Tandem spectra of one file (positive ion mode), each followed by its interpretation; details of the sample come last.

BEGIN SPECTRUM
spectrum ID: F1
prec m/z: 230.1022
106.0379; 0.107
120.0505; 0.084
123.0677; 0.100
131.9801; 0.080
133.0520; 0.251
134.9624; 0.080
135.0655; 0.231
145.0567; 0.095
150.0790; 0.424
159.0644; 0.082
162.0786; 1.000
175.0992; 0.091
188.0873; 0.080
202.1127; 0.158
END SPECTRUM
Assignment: C11H12N5O+; most likely C11H11N5O as [M+H]+. No structure assigned. (p = 0.78). Elutes at 200 s.
Structure candidates for C11H11N5O [M+H]+, most likely first: 0.18 Cn1cnc2c(NCc3ccco3)ncnc21; 0.82 none of these
Annotated peaks: m/z 123.0677 C5H7N4+; m/z 133.0520 C6H5N4+ (C5H7NO lost); m/z 135.0655 C6H7N4+ (C5H5NO lost); m/z 150.0790 C6H8N5+ (C5H4O lost); m/z 162.0786 C7H8N5+ (C4H4O lost); m/z 175.0992 C9H11N4+ (C2HNO lost)

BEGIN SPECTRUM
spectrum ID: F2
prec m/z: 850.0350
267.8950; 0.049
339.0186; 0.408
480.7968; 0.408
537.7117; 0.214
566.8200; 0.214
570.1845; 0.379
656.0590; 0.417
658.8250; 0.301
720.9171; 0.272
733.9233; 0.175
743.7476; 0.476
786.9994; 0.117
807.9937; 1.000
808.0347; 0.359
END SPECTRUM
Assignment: Losses from the precursor: C2H2O to 808.0347, C3H6 to 807.9937. Elutes at 65 s.

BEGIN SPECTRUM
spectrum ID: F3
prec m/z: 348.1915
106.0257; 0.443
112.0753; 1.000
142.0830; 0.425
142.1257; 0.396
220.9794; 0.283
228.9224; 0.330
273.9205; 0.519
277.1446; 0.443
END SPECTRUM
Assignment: Ion formula probably C21H27NNaO2+. This ion alone may not settle the call. (p = 0.52). Elutes at 202 s.
Annotated peaks: m/z 106.0257 C4H5NNaO+; m/z 142.0830 C5H13NNaO2+

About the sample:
Instrument: maXis
Material: natural product library compound MLS001140519
Method: Bruker maXis qTOF, positive ESI, C18 reversed phase LC-MS/MS
Run type: standard
Title: NIH Natural Products Library
MassIVE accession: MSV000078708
